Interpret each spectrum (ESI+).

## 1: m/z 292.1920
107.086 12 C8H11+ (C9H15NO3 lost)
109.105 12
114.089 13
123.044 82 C7H7O2+ (C10H19NO lost)
124.046 12
135.078 10
135.119 9
153.129 18
170.154 100 C10H20NO+ (C7H6O2 lost)
202.071 10
215.124 10
228.029 10
261.162 12
292.192 44 C17H26NO3+ (precursor)
Tentative composition C17H26NO3+. Estimated probability 0.59. tR 4.7 min.
Structure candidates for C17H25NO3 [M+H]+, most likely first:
  N-[(3,4-dihydroxyphenyl)methyl]-8-methylnon-6-enamide, CC(C)C=CCCCCC(=O)NCc1ccc(O)c(O)c1, p=13%
  CCOc1cc(C2NCCC3(O)CCCCC23)ccc1O, p=3%
  something else, p=84%

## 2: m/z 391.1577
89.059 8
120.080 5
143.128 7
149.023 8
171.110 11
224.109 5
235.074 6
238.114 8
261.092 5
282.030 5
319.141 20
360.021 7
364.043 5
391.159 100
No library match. Formula: undetermined. Fragments with one fitting formula: 89.059 C4H9O2+. tR 2.7 min.

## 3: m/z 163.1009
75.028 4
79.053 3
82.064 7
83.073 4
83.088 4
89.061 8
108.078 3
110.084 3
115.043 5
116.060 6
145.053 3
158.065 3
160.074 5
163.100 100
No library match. Formula: undetermined. tR 2.9 min.

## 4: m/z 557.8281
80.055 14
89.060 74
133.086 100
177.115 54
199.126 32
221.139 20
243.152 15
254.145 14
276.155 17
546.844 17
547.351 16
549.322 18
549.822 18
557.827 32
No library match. Formula: undetermined. Fragments with one fitting formula: 89.060 C4H9O2+. tR 3.5 min.

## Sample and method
Species: Homo sapiens
Instrument: maXis
Study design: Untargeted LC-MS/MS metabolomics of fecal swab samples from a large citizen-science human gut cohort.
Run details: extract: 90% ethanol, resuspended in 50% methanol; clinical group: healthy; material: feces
Project: AmericanGut3K dataset
